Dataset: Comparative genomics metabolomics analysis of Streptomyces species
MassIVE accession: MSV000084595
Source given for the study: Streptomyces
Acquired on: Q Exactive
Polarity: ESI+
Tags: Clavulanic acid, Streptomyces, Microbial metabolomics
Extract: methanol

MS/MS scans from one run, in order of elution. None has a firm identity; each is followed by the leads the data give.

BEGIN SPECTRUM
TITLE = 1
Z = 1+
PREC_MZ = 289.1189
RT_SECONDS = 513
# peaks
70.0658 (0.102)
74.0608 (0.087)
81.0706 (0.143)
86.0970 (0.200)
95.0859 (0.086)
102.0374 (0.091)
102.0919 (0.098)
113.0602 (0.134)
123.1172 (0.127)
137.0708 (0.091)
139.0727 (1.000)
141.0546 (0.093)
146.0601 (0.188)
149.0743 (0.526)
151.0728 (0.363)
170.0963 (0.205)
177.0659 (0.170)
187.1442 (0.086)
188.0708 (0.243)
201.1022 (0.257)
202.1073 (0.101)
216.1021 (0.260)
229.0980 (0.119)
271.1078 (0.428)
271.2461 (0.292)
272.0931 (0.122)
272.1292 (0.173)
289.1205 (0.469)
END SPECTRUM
Ion formula probably C15H17N2O4+. A better scan would help confirm this.

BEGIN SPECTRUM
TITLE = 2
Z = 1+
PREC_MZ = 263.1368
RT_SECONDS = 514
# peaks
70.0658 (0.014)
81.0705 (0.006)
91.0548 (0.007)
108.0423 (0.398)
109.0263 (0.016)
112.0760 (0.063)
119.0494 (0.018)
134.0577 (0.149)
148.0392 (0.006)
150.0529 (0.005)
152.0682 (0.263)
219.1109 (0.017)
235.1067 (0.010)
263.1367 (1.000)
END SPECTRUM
Fragments: 152.0682 C6H11NNaO2+, 108.0423 C4H7NNaO+. Ion formula probably C12H20N2NaO3+.
Structure candidates for C12H20N2O3 [M+Na]+, most likely first: 1-[1-[1-(2-oxopyrrolidin-1-yl)ethoxy]ethyl]pyrrolidin-2-one, CC(OC(C)N1CCCC1=O)N1CCCC1=O: 0.28; C=C(C)C(=O)NC(C)OC(C)NC(=O)C(=C)C: 0.07; none of these: 0.65

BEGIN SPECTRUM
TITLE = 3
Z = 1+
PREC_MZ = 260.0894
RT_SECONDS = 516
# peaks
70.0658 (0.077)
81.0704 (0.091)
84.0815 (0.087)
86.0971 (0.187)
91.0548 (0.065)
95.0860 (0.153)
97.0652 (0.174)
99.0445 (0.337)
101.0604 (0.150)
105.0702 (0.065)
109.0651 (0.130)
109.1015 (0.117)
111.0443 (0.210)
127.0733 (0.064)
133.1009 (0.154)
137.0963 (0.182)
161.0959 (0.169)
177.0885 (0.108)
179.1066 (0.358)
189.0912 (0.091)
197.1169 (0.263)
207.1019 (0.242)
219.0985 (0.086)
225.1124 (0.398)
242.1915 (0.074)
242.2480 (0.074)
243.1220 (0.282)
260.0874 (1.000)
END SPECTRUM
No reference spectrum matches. No formula scored well. Small ions: 137.0963 C9H13O+, 111.0443 C6H7O2+, 109.0651 C7H9O+, 101.0604 C5H9O2+, 99.0445 C5H7O2+, 97.0652 C6H9O+, 95.0860 C7H11+, 86.0971 C5H12N+.

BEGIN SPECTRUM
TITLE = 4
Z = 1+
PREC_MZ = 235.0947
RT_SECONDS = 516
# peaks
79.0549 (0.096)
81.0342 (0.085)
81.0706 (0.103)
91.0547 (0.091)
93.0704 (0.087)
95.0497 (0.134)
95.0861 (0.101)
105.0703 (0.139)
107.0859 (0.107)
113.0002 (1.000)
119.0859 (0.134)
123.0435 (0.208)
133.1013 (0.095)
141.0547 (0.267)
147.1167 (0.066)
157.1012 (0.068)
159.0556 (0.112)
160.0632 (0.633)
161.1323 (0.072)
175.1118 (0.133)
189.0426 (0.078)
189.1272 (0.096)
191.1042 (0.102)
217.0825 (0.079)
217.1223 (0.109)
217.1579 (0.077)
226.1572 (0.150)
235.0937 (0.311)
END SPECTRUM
Ion formula probably C11H16NaO4+. This ion alone may not settle the call.

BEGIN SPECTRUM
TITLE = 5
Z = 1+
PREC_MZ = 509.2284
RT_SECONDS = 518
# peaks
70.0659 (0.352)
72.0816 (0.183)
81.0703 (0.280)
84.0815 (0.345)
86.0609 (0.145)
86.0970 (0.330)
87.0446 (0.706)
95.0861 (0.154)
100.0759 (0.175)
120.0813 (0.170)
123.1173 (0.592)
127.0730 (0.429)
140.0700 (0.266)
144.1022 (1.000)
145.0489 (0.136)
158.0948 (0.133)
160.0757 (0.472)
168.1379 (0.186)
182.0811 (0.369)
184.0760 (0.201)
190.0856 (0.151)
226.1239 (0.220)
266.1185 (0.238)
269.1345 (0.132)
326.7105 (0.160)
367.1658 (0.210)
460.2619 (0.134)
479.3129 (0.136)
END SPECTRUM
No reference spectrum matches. No formula scored well. Small ions: 160.0757 C10H10NO+, 144.1022 C7H14NO2+, 123.1173 C9H15+, 100.0759 C5H10NO+, 87.0446 C4H7O2+, 86.0970 C5H12N+, 84.0815 C5H10N+, 81.0703 C6H9+.

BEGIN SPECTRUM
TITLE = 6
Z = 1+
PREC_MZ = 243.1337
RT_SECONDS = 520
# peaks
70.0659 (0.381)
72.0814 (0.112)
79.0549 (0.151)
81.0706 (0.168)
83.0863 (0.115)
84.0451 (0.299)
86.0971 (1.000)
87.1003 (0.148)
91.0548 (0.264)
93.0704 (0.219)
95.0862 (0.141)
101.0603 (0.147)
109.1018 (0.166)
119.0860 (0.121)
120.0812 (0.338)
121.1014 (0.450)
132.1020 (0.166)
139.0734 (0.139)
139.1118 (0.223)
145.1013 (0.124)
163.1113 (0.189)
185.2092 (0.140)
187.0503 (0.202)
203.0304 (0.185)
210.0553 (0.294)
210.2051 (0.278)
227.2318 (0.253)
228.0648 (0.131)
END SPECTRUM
Ion formula probably C11H19N2O4+.

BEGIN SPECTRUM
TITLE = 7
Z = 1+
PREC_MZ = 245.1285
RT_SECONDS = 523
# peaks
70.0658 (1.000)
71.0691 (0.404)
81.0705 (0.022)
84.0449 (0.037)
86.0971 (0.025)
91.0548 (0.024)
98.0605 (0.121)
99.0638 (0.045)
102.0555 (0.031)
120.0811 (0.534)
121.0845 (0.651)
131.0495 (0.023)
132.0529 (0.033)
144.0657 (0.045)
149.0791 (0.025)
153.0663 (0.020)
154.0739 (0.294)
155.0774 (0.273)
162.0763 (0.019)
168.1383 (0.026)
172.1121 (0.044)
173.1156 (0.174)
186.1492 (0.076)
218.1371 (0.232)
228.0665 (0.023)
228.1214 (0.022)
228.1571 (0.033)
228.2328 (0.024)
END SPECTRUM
Likely cyclo(L-Phe-D-Pro), O=C1NC(Cc2ccccc2)C(=O)N2CCCC12 or a close isomer (C14H16N2O2, [M+H]+).
Structure candidates for C14H16N2O2 [M+H]+, most likely first: cyclo(L-Phe-D-Pro), O=C1NC(Cc2ccccc2)C(=O)N2CCCC12: 0.87; none of these: 0.13

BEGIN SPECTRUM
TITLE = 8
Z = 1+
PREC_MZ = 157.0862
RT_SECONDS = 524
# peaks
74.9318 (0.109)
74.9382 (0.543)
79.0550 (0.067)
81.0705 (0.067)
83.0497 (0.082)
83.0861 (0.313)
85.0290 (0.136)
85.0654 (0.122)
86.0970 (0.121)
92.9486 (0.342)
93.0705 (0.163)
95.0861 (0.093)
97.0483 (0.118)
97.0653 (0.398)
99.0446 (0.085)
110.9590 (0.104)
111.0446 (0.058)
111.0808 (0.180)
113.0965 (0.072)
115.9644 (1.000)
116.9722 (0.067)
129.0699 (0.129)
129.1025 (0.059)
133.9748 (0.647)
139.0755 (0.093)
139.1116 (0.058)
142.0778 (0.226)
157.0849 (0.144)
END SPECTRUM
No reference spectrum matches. No formula scored well. Losses from the precursor: CH2O2 to 111.0808, C2H4O2 to 97.0653, CH2O2 + H2O to 93.0705, C2H2O3 to 83.0861. Small ions: 111.0808 C7H11O+, 99.0446 C5H7O2+, 97.0653 C6H9O+, 95.0861 C7H11+, 93.0705 C7H9+, 85.0654 C5H9O+, 85.0290 C4H5O2+, 83.0861 C6H11+.

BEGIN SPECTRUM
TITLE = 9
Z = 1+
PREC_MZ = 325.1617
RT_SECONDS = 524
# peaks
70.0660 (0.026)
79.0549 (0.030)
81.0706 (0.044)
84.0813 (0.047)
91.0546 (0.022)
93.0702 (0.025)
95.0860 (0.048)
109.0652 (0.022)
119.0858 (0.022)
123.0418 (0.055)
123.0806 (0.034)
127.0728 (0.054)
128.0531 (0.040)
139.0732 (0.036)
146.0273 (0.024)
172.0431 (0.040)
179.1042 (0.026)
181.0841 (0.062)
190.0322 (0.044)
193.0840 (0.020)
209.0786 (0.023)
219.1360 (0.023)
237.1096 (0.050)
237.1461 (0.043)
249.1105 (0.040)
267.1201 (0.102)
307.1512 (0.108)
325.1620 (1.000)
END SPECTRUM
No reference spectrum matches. No formula scored well. Losses from the precursor: H2O to 307.1512, C6H10O4 to 179.1042. Small ions: 123.0806 C8H11O+, 119.0858 C9H11+, 109.0652 C7H9O+, 95.0860 C7H11+, 93.0702 C7H9+, 91.0546 C7H7+, 84.0813 C5H10N+, 79.0549 C6H7+.

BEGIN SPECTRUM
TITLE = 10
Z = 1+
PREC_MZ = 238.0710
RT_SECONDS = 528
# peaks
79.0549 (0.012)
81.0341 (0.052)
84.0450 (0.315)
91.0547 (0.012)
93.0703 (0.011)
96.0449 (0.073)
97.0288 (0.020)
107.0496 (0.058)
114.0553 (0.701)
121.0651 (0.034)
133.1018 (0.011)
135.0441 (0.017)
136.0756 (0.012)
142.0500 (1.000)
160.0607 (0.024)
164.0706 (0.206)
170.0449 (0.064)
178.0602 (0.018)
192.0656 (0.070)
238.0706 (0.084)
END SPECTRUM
Peaks explained: 142.0500 C6H8NO3+, 114.0553 C5H8NO2+, 84.0450 C4H6NO+. [M+H]+ of C11H11NO5; best candidate, uncertain: O=C(CN1C(=O)CCC1C(=O)O)c1ccco1. Class: Carboxylic acids and derivatives.
Structure candidates for C11H11NO5 [M+H]+, most likely first: O=C(CN1C(=O)CCC1C(=O)O)c1ccco1: 0.68; none of these: 0.32

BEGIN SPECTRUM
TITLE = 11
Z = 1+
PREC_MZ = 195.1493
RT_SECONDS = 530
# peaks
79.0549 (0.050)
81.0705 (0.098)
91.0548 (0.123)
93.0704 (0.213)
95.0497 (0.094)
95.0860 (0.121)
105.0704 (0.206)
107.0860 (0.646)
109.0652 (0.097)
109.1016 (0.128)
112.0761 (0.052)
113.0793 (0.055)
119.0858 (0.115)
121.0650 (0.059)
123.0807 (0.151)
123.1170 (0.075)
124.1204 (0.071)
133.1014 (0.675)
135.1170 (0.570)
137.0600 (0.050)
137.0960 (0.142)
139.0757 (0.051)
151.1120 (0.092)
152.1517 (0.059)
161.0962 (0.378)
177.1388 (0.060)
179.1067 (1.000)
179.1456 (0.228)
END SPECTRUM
Ion formula C11H19N2O+; adduct and structure open. A better scan would help confirm this.

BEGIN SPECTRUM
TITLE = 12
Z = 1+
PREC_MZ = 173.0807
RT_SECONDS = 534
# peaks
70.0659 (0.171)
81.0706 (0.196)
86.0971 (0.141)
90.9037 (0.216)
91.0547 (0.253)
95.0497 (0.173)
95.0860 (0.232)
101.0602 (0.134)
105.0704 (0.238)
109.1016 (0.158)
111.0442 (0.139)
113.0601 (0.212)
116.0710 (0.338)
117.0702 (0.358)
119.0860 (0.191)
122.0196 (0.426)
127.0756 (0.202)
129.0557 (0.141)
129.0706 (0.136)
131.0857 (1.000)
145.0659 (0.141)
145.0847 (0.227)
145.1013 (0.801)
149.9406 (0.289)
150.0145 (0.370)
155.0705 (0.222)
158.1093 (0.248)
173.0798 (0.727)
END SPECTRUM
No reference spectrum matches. No formula scored well. Losses from the precursor: H2O to 155.0705, CH2O2 to 127.0756, C2H4O2 to 113.0601. Small ions: 155.0705 C8H11O3+, 127.0756 C7H11O2+, 119.0860 C9H11+, 116.0710 C5H10NO2+, 113.0601 C6H9O2+, 105.0704 C8H9+, 95.0860 C7H11+, 81.0706 C6H9+.

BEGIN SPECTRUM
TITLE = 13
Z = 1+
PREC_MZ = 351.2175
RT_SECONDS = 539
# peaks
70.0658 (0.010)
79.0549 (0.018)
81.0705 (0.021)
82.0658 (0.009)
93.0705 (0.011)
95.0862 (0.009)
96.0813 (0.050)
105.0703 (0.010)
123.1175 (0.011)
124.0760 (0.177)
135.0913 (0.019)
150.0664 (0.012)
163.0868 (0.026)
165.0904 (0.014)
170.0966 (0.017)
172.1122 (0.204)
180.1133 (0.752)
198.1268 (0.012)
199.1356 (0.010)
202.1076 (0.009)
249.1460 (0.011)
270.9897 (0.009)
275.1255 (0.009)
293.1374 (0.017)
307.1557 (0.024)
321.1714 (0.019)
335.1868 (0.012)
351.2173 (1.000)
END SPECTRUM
Ion formula probably C20H31O5+. A better scan would help confirm this.

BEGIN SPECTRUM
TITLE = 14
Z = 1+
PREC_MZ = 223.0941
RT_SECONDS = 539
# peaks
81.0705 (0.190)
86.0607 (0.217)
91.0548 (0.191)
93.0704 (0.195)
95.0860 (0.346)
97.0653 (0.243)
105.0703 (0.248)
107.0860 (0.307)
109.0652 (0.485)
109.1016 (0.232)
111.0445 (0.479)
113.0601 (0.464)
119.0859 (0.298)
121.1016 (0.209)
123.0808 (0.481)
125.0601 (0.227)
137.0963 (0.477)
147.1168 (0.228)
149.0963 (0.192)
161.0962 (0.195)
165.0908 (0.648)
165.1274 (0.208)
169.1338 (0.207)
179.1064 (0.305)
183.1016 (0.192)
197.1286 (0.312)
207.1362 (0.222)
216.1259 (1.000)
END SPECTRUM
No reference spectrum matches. No formula scored well. Small ions: 137.0963 C9H13O+, 123.0808 C8H11O+, 113.0601 C6H9O2+, 111.0445 C6H7O2+, 109.0652 C7H9O+, 107.0860 C8H11+, 97.0653 C6H9O+, 95.0860 C7H11+.

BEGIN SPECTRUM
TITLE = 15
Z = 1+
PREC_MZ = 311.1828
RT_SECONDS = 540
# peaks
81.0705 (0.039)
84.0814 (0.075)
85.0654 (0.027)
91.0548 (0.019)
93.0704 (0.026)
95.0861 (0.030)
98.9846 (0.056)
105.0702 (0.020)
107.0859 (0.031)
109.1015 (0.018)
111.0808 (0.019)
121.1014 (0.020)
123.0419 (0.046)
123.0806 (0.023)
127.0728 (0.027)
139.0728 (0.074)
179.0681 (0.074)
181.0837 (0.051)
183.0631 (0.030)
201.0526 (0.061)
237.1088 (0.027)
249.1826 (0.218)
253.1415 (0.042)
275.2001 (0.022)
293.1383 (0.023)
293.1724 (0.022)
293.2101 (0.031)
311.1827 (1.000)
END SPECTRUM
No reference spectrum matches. No formula scored well. Losses from the precursor: H2O to 293.1724. Small ions: 121.1014 C9H13+, 107.0859 C8H11+, 105.0702 C8H9+, 95.0861 C7H11+, 93.0704 C7H9+, 85.0654 C5H9O+, 84.0814 C5H10N+, 81.0705 C6H9+.

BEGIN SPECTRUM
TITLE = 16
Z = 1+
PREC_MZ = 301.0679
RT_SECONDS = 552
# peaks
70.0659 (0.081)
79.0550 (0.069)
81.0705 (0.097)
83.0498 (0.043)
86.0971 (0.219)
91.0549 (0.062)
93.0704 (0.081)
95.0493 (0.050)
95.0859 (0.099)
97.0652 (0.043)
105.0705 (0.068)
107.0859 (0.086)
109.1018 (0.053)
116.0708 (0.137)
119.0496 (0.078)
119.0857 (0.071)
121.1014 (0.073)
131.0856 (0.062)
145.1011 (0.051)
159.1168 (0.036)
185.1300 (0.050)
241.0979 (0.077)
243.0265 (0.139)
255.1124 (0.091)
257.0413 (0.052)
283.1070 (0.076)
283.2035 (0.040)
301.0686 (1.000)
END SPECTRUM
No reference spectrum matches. No formula scored well. Small ions: 119.0857 C9H11+, 116.0708 C5H10NO2+, 107.0859 C8H11+, 105.0705 C8H9+, 95.0859 C7H11+, 93.0704 C7H9+, 86.0971 C5H12N+, 81.0705 C6H9+.

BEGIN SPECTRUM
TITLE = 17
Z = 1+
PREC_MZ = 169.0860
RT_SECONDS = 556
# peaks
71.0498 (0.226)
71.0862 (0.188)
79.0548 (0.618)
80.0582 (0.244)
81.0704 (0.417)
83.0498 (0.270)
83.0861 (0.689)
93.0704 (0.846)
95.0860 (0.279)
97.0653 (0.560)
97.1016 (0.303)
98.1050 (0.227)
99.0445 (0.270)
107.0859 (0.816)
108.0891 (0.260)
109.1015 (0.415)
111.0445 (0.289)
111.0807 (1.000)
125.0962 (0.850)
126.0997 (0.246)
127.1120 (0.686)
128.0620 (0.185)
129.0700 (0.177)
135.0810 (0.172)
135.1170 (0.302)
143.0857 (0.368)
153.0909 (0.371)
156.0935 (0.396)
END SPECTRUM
Fragments: 125.0962 C8H13O+, 111.0807 C7H11O+, 107.0859 C8H11+, 93.0704 C7H9+. Ion C9H13O3+, likely [M+H]+ of C9H12O3; structure open.

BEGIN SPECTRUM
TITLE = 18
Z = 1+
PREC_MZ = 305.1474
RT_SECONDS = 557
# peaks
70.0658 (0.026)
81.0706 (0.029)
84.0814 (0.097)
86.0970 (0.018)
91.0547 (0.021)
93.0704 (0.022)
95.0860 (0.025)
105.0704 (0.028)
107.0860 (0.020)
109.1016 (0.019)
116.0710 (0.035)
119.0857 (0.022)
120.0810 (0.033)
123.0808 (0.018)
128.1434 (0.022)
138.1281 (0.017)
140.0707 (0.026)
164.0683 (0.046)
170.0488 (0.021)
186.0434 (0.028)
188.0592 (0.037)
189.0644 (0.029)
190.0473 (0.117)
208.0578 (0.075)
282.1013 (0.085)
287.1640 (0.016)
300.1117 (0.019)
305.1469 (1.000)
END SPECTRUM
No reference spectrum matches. No formula scored well. Small ions: 140.0707 C7H10NO2+, 120.0810 C8H10N+, 116.0710 C5H10NO2+, 105.0704 C8H9+, 95.0860 C7H11+, 93.0704 C7H9+, 84.0814 C5H10N+, 81.0706 C6H9+.

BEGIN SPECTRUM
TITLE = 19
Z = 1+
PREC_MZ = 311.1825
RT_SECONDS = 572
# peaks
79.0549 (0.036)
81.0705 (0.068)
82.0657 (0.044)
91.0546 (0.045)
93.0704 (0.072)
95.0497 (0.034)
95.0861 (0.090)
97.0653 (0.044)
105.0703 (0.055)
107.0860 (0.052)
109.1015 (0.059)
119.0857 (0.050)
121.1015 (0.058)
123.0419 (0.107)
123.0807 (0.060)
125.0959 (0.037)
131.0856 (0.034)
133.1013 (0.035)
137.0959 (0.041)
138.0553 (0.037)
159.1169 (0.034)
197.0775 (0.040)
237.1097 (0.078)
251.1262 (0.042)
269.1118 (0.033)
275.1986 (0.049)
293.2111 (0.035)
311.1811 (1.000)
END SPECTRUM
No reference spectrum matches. No formula scored well. Small ions: 121.1015 C9H13+, 119.0857 C9H11+, 109.1015 C8H13+, 107.0860 C8H11+, 105.0703 C8H9+, 95.0861 C7H11+, 93.0704 C7H9+, 81.0705 C6H9+.
